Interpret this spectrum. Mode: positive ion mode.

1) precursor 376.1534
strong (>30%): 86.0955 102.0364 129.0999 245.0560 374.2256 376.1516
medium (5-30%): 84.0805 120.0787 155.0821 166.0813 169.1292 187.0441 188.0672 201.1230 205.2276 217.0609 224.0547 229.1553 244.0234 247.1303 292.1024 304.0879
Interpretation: Fragments with one fitting formula: 86.0955 C5H12N+, 84.0805 C5H10N+. RT 252 s.

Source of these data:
Organism or sample type: Mus musculus
Instrument: maXis
This injection: health: autism spectrum disorder model
Dataset: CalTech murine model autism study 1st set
